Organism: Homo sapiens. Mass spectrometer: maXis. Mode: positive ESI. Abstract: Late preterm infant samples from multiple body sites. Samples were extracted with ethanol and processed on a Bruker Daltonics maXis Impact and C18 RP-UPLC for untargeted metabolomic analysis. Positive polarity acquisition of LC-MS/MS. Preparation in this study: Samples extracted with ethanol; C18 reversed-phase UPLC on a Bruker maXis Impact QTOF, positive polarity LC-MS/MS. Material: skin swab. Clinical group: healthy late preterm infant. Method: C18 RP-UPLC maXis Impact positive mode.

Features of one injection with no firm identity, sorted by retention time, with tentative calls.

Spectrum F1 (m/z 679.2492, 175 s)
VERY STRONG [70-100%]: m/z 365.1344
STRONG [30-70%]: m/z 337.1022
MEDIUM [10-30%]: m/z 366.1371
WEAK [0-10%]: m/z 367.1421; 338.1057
Candidate ion formulas, none certain: C29H43O18+ (score 0.21, explains 96%). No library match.

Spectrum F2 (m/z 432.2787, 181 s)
VERY STRONG [70-100%]: m/z 133.0846 [C6H13O3+ (*CCOCCOCCO)]; 89.0596 [C4H9O2+ (*CCOCCO)]
MEDIUM [10-30%]: m/z 249.0641; 233.0754; 231.0494; 177.1134 [C8H17O4+ (*CCOCCOCCOCCO)]; 149.0604 [C9H9O2+]
WEAK [0-10%]: m/z 415.2527 [C18H39O10+]; 245.0663; 134.0876
Likely Nonaethylene glycol, OCCOCCOCCOCCOCCOCCOCCOCCOCCO (C18H38O10, [M+NH4]+). Class: Organooxygen compounds. Confidence 0.85.
Possible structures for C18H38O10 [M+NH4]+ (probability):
Nonaethylene glycol, OCCOCCOCCOCCOCCOCCOCCOCCOCCO, p=85%
other, p=15%

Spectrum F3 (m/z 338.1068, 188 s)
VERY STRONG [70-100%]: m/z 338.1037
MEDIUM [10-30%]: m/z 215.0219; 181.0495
Tentatively Diethylene glycol dibenzoate, O=C(OCCOCCOC(=O)c1ccccc1)c1ccccc1 (C18H18O5, [M+Na]+). The selected precursor is its M+1 isotope peak. Confidence 0.56.

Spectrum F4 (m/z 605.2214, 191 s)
VERY STRONG [70-100%]: m/z 605.2167 [C28H38NaO13+ precursor]; 291.1203
STRONG [30-70%]: m/z 365.1342 [C20H22NaO5+]; 337.1038 [C18H18NaO5+]
MEDIUM [10-30%]: m/z 292.1198; 267.1564; 249.1107
WEAK [0-10%]: m/z 590.1962; 366.1368; 338.1058; 265.1407 [C13H22NaO4+]; 261.1075 [C13H18NaO4+]; 251.1173; 181.0496
[M+Na]+ of C28H38O13; probably Lyoniresinol 9'-glucoside, COc1cc(C2c3c(cc(OC)c(O)c3OC)CC(CO)C2COC2OC(CO)C(O)C(O)C2O)cc(OC)c1O or a near isomer. Class: Lignan glycosides. Confidence 0.73.
Possible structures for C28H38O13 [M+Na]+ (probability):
Lyoniresinol 9'-glucoside, COc1cc(C2c3c(cc(OC)c(O)c3OC)CC(CO)C2COC2OC(CO)C(O)C(O)C2O)cc(OC)c1O, p=73%
Lyoniresinol 9-glucoside, COc1cc(C2c3c(cc(OC)c(O)c3OC)CC(COC3OC(CO)C(O)C(O)C3O)C2CO)cc(OC)c1O, p=3%
other, p=24%

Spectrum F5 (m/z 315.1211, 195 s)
VERY STRONG [70-100%]: m/z 149.0591 [C9H9O2+ (*CCOC(=O)c1ccccc1)]
STRONG [30-70%]: m/z 105.0327 [C7H5O+ benzoyl]
MEDIUM [10-30%]: m/z 150.0626
Likely Diethylene glycol dibenzoate, O=C(OCCOCCOC(=O)c1ccccc1)c1ccccc1 (C18H18O5, [M+H]+). This scan alone may not settle the call. Confidence 0.80.
Possible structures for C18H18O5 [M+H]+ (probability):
Diethylene glycol dibenzoate, O=C(OCCOCCOC(=O)c1ccccc1)c1ccccc1, p=80%
other, p=20%

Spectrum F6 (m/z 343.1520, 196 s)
VERY STRONG [70-100%]: m/z 163.0750 [C10H11O2+]; 105.0330 [C7H5O+]
MEDIUM [10-30%]: m/z 181.0477; 164.0780
WEAK [0-10%]: m/z 341.1937; 149.0630
Tentatively Di(propylene glycol) dibenzoate, CC(COCC(C)OC(=O)c1ccccc1)OC(=O)c1ccccc1 (C20H22O5, [M+H]+). Confidence 0.59.
Possible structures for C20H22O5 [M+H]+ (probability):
Di(propylene glycol) dibenzoate, CC(COCC(C)OC(=O)c1ccccc1)OC(=O)c1ccccc1, p=59%
2-(2-benzoyloxypropoxy)propyl benzoate, CC(COC(=O)c1ccccc1)OCC(C)OC(=O)c1ccccc1, p=11%
3-(3-benzoyloxypropoxy)propyl benzoate, O=C(OCCCOCCCOC(=O)c1ccccc1)c1ccccc1, p=10%
2-(1-benzoyloxypropan-2-yloxy)propyl benzoate, CC(COC(=O)c1ccccc1)OC(C)COC(=O)c1ccccc1, p=9%
other, p=11%

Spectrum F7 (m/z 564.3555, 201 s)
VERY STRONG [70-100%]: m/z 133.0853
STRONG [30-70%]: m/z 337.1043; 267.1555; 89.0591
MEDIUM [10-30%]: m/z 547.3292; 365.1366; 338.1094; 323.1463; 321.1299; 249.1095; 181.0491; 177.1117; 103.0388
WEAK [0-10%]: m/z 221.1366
Likely dodecaethylene glycol, OCCOCCOCCOCCOCCOCCOCCOCCOCCOCCOCCOCCO (C24H50O13, [M+NH4]+). Much of the strong signal is not assigned to this ion.

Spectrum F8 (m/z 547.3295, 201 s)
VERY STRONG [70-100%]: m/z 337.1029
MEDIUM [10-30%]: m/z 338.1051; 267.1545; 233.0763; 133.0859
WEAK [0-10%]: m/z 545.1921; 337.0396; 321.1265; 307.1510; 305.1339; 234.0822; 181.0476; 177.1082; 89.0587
Composition C24H51O13+; not identified further. This scan alone may not settle the call. Much of the strong signal is not assigned to this ion.

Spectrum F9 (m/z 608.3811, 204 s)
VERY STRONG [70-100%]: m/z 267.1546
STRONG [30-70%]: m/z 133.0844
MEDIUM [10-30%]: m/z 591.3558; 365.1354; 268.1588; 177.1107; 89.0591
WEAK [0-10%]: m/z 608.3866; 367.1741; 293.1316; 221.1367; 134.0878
Composition C26H58NO14+; not identified further. Much of the strong signal is not assigned to this ion.

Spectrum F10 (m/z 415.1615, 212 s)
VERY STRONG [70-100%]: m/z 263.0784 [C10H15O8+]; 245.0683 [C10H13O7+]
MEDIUM [10-30%]: m/z 264.0823; 227.0584
WEAK [0-10%]: m/z 415.1603 [C19H27O10+ precursor]; 281.0903 [C10H17O9+]; 246.0725; 228.0624; 209.0453 [C10H9O5+]; 205.0858; 189.0424; 173.0581 [C11H9O2+]
Tentative composition C19H27O10+. Possibly formed in the source. Confidence 0.63.

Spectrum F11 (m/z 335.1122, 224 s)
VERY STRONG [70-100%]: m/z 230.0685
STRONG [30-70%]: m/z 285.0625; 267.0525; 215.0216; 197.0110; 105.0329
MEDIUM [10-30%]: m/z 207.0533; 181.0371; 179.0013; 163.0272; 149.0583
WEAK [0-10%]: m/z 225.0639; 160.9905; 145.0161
Reads as metal adduct ion. Confidence 0.52.

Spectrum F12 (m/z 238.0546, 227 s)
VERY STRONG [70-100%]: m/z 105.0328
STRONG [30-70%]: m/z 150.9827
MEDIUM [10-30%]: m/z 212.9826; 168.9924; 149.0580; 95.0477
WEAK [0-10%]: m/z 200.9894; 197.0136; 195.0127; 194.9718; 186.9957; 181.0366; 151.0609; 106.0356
Likely iron adduct ion: FeC7H20NO2S+. Confidence 0.82.

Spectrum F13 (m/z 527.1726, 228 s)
VERY STRONG [70-100%]: m/z 181.0483 [C9H9O4+]
MEDIUM [10-30%]: m/z 185.0798 [C9H13O4+]; 182.0515; 153.0538 [C8H9O3+]
WEAK [0-10%]: m/z 325.0880; 301.0946 [C13H17O8+]; 233.0768; 199.0569; 186.0836; 155.0699; 154.0592
[M+H]+ of C24H30O13; a weak lead is COc1cc(C(=O)OCC2OC(Oc3cc(OC)c(OC)c(OC)c3)C(O)C(O)C2O)cc(OC)c1O or something close to it. Class: Tannins. Confidence 0.53.
Possible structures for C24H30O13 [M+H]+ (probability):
COc1cc(C(=O)OCC2OC(Oc3cc(OC)c(OC)c(OC)c3)C(O)C(O)C2O)cc(OC)c1O, p=12%
COc1cc(OC)c(OC2OC(COC(=O)c3cc(OC)c(O)c(OC)c3)C(O)C(O)C2O)c(OC)c1 (in silico), p=4%
other, p=84%

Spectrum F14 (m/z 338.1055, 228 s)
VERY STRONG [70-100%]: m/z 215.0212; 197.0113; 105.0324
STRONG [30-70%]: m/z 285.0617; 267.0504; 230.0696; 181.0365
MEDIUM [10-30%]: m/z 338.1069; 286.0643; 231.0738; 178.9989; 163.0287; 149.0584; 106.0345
Tentative composition C18H18NaO5+. The selected precursor is its M+1 isotope peak.

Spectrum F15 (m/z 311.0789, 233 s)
VERY STRONG [70-100%]: m/z 156.0763 [C6H10N3O2+ (*Nc1cc(OC)nc(OC)n1)]
STRONG [30-70%]: m/z 156.0105; 108.0436 [C6H6NO+]
MEDIUM [10-30%]: m/z 311.0793 [C12H15N4O4S+ precursor]; 245.1015 [C12H13N4O2+]; 154.0609 [C6H8N3O2+ (*Nc1cc(OC)nc(OC)n1)]; 149.0577 [C4H9N2O4+]; 92.0491 [C6H6N+ (*c1ccc(N)cc1)]
WEAK [0-10%]: m/z 218.0214; 173.0578 [C6H9N2O4+]; 157.0796; 155.0669; 127.0489 [C5H7N2O2+]; 105.0331 [C7H5O+]
Likely Sulfadimethoxine, COc1cc(NS(=O)(=O)c2ccc(N)cc2)nc(OC)n1 (C12H14N4O4S, [M+H]+). Class: Benzene and substituted derivatives. Confidence 0.78.
Possible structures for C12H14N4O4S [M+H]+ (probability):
Sulfadimethoxine, COc1cc(NS(=O)(=O)c2ccc(N)cc2)nc(OC)n1, p=78%
sulphamoprine, COc1cc(OC)nc(NS(=O)(=O)c2ccc(N)cc2)n1, p=9%
Sulfadoxine, COc1ncnc(NS(=O)(=O)c2ccc(N)cc2)c1OC, p=5%
other, p=8%
